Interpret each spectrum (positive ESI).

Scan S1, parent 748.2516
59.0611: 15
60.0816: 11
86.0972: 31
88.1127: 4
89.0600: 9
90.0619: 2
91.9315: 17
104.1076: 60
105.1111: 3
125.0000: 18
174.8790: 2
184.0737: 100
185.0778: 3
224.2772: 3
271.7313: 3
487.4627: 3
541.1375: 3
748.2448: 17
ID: Low-mass fragments fit 104.1076 C5H14NO+, 89.0600 C4H9O2+, 86.0972 C5H12N+, 60.0816 C3H10N+, 59.0611 C2H7N2+. Commonly read as 104.1076 (choline), though other structures fit. tR 2.7 min.

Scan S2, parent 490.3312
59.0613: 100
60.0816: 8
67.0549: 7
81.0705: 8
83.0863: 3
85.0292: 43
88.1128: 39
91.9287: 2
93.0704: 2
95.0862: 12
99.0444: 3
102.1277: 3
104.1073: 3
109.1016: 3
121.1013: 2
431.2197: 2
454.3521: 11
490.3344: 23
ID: Low-mass fragments fit 95.0862 C7H11+, 88.1128 C5H14N+, 85.0292 C4H5O2+, 81.0705 C6H9+, 67.0549 C5H7+, 60.0816 C3H10N+, 59.0613 C2H7N2+. Commonly read as 85.0292 (the acylcarnitine marker), though other structures fit. tR 2.7 min.

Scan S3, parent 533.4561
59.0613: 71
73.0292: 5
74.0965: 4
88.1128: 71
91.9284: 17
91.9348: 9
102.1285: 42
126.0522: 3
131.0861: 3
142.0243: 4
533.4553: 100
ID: Composition C32H62NaO4+; not identified further. This ion alone may not settle the call. Some main peaks are unassigned, so the spectrum may be mixed. tR 2.7 min.

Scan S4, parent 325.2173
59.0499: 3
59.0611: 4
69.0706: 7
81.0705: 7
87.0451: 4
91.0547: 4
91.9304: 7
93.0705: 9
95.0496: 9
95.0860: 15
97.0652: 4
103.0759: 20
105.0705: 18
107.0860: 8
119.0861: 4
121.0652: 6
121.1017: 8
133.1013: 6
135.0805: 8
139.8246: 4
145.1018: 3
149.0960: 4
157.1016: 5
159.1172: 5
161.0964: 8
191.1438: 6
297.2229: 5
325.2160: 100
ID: Tentative composition C22H29O2+. tR 2.7 min.
Annotated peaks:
- 59.0499 C3H7O+
- 69.0706 C5H9+
- 81.0705 C6H9+
- 87.0451 C4H7O2+
- 91.0547 C7H7+
- 93.0705 C7H9+
- 95.0496 C6H7O+
- 95.0860 C7H11+
- 97.0652 C6H9O+
- 103.0759 C5H11O2+
- 105.0705 C8H9+
- 107.0860 C8H11+
- 119.0861 C9H11+
- 121.0652 C8H9O+
- 121.1017 C9H13+
- 133.1013 C10H13+ (C12H16O2 lost)
- 135.0805 C9H11O+ (C13H18O lost)
- 145.1018 C11H13+ (C11H16O2 lost)
- 149.0960 C10H13O+ (C12H16O lost)
- 157.1016 C12H13+ (C10H16O2 lost)
- 159.1172 C12H15+ (C10H14O2 lost)
- 161.0964 C11H13O+ (C11H16O lost)
- 191.1438 C13H19O+ (C9H10O lost)
- 297.2229 C21H29O+ (CO lost)
- 325.2160 C22H29O2+ precursor

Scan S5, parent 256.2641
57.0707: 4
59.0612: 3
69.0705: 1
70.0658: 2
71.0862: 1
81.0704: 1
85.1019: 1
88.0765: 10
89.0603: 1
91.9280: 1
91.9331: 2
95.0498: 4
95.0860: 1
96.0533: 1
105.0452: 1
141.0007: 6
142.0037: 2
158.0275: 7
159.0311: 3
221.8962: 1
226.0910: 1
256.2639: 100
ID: Ion C16H34NO+, likely [M+H]+ of C16H33NO; structure open. tR 2.7 min.

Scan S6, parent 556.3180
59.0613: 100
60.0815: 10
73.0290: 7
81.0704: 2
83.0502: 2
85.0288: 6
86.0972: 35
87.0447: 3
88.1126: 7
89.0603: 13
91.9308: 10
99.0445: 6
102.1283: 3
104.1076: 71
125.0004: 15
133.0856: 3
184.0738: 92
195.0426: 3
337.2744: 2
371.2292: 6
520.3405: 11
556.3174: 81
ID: Low-mass fragments fit 104.1076 C5H14NO+, 89.0603 C4H9O2+, 88.1126 C5H14N+, 86.0972 C5H12N+, 85.0288 C4H5O2+, 73.0290 C3H5O2+, 60.0815 C3H10N+, 59.0613 C2H7N2+. Commonly read as 104.1076 (choline), though other structures fit. tR 2.7 min.

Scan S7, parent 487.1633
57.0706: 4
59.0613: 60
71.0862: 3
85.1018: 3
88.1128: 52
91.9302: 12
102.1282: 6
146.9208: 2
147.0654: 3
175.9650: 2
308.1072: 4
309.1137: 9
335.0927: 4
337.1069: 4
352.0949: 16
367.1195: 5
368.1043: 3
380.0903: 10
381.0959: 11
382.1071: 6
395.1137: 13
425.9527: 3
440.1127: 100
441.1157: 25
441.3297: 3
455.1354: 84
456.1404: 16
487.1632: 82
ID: Low-mass fragments fit 102.1282 C6H16N+, 88.1128 C5H14N+, 59.0613 C2H7N2+. tR 2.8 min.

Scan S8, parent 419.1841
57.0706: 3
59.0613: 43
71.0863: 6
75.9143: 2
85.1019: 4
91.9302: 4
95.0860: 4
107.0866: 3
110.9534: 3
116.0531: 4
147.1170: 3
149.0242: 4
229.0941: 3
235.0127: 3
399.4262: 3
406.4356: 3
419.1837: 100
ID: Tentative composition C24H28NaO5+. This ion alone may not settle the call. tR 2.8 min.

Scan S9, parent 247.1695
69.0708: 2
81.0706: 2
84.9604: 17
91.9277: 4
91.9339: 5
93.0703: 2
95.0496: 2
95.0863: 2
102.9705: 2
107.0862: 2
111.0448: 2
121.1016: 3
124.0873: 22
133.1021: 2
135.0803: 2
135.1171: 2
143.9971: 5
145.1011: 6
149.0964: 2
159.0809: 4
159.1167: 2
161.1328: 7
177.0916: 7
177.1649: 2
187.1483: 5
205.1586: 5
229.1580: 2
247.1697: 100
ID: Composition C16H23O2+; not identified further. tR 2.8 min.

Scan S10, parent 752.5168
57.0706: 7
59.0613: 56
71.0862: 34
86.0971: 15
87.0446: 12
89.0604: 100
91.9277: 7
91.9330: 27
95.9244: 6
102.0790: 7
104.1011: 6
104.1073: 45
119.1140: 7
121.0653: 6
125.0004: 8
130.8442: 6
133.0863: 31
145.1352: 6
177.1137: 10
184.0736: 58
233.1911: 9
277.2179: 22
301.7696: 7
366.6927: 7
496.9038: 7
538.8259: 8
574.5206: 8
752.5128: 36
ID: Low-mass fragments fit 145.1352 C7H17N2O+, 104.1073 C5H14NO+, 89.0604 C4H9O2+, 87.0446 C4H7O2+, 86.0971 C5H12N+, 71.0862 C5H11+, 59.0613 C2H7N2+, 57.0706 C4H9+. Commonly read as 104.1073 (choline), 89.0604 (polyethylene glycol unit), though other structures fit. tR 2.8 min.

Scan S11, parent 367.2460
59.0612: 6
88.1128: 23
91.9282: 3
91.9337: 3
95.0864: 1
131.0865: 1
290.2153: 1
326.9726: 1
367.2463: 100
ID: Tentative composition C19H36NaO5+. This ion alone may not settle the call. tR 2.8 min.

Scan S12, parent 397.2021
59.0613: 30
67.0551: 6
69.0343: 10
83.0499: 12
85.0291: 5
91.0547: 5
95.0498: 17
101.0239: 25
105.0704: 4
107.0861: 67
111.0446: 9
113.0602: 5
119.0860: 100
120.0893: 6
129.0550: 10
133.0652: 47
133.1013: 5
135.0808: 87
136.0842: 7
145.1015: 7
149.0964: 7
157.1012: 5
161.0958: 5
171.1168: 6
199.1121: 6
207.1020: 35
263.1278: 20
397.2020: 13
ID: Ion C24H29O5+, likely [M+H]+ of C24H28O5; structure open. tR 2.8 min.
Annotated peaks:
- 67.0551 C5H7+
- 69.0343 C4H5O+
- 83.0499 C5H7O+
- 85.0291 C4H5O2+
- 91.0547 C7H7+
- 95.0498 C6H7O+
- 101.0239 C4H5O3+
- 105.0704 C8H9+
- 107.0861 C8H11+
- 111.0446 C6H7O2+
- 113.0602 C6H9O2+
- 119.0860 C9H11+
- 129.0550 C6H9O3+
- 133.0652 C9H9O+
- 133.1013 C10H13+
- 135.0808 C9H11O+
- 145.1015 C11H13+
- 149.0964 C10H13O+
- 157.1012 C12H13+
- 171.1168 C13H15+
- 199.1121 C14H15O+ (C10H14O4 lost)
- 207.1020 C12H15O3+ (C12H14O2 lost)
- 263.1278 C15H19O4+ (C9H10O lost)
- 397.2020 C24H29O5+ precursor

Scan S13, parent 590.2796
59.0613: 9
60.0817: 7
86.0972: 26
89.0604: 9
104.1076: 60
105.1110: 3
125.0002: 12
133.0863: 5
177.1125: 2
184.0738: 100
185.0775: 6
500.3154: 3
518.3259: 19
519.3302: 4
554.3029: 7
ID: Ranked ion formulas (unconfirmed): C32H45KN3O3S+ (score 0.54, explains 88%). If right, neutral C32H45N3O3S, [M+K]+. Assuming C32H45KN3O3S+: fragments: 125.0002 C4H6KO2+, 104.1076 C5H14NO+, 86.0972 C5H12N+, 60.0817 C3H10N+, 59.0613 C2H7N2+. tR 2.8 min.

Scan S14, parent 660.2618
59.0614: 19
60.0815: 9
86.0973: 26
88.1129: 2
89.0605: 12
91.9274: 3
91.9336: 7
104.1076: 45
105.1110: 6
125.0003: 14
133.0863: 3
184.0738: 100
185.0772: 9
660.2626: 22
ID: Low-mass fragments fit 104.1076 C5H14NO+, 89.0605 C4H9O2+, 86.0973 C5H12N+, 60.0815 C3H10N+, 59.0614 C2H7N2+. Commonly read as 104.1076 (choline), though other structures fit. tR 2.8 min.

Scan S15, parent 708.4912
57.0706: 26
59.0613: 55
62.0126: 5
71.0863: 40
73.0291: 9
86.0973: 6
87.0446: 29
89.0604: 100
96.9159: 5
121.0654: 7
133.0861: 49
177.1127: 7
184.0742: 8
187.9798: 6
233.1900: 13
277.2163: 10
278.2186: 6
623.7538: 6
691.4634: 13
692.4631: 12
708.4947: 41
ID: Tentative composition C36H70NO12+. tR 2.8 min.
Annotated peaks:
- 57.0706 C4H9+
- 71.0863 C5H11+
- 73.0291 C3H5O2+
- 87.0446 C4H7O2+
- 89.0604 C4H9O2+
- 121.0654 C8H9O+
- 133.0861 C6H13O3+
- 177.1127 C8H17O4+
- 233.1900 C16H25O+
- 277.2163 C18H29O2+
- 691.4634 C36H67O12+ (NH3 lost)
- 692.4631 C35H66NO12+ (CH4 lost)
- 708.4947 C36H70NO12+ precursor
Possible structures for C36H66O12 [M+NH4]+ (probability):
- Octoxynol-11, CC(C)(C)CC(C)(C)c1ccc(OCCOCCOCCOCCOCCOCCOCCOCCOCCOCCOCCO)cc1: 0.44
- CCCCCCCCc1ccc(OCCOCCOCCOCCOCCOCCOCCOCCOCCOCCOCCO)cc1: 0.04
- something else: 0.52

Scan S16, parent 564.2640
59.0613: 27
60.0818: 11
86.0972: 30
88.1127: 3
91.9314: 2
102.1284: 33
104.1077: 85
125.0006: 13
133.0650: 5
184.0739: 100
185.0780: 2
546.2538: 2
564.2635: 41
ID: Low-mass fragments fit 104.1077 C5H14NO+, 102.1284 C6H16N+, 86.0972 C5H12N+, 60.0818 C3H10N+, 59.0613 C2H7N2+. Commonly read as 104.1077 (choline), though other structures fit. tR 2.8 min.

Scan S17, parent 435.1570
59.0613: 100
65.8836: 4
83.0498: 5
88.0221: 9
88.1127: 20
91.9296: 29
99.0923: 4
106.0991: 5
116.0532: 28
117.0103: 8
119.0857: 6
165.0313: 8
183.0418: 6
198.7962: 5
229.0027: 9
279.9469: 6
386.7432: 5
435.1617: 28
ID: Tentative composition C24H28KO5+. This ion alone may not settle the call. Some main peaks are unassigned, so the spectrum may be mixed. tR 2.8 min.

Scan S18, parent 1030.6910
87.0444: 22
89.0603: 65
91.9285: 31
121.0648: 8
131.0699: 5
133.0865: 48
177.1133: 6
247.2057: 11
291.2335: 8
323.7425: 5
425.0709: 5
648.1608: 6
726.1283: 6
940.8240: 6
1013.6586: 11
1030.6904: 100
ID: [M+NH4]+ of C51H96O19; best candidate, uncertain: CCCCCCCCCc1ccc(OCCOCCOCCOCCOCCOCCOCCOCCOCCOCCOCCOCCOCCOCCOCCOCCOCCOCCO)cc1. tR 2.8 min.
Annotated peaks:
- 87.0444 C4H7O2+
- 89.0603 C4H9O2+
- 121.0648 C8H9O+
- 131.0699 C6H11O3+
- 133.0865 C6H13O3+
- 177.1133 C8H17O4+
- 247.2057 C17H27O+
- 291.2335 C19H31O2+
- 1030.6904 C51H100NO19+ precursor
Possible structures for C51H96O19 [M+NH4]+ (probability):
- CCCCCCCCCc1ccc(OCCOCCOCCOCCOCCOCCOCCOCCOCCOCCOCCOCCOCCOCCOCCOCCOCCOCCO)cc1: 0.66
- something else: 0.34

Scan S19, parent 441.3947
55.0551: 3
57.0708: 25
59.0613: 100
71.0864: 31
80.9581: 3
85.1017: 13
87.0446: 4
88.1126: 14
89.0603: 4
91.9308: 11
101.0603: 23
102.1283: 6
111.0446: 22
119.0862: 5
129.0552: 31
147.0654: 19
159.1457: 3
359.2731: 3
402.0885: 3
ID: Ion C27H53O4+, likely [M+H]+ of C27H52O4; structure open. Likely class: Fatty Acyls. tR 2.8 min.
Annotated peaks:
- 57.0708 C4H9+
- 71.0864 C5H11+
- 85.1017 C6H13+
- 101.0603 C5H9O2+
- 111.0446 C6H7O2+
- 119.0862 C9H11+
- 129.0552 C6H9O3+
- 147.0654 C6H11O4+
Possible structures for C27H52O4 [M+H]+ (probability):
- CCCCCCCCCCCCCOC(=O)CCCCC(=O)OCCCCCCCC (in silico): 0.14
- something else: 0.86

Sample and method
Source: Homo sapiens
Instrument: Q-Exactive
Preparation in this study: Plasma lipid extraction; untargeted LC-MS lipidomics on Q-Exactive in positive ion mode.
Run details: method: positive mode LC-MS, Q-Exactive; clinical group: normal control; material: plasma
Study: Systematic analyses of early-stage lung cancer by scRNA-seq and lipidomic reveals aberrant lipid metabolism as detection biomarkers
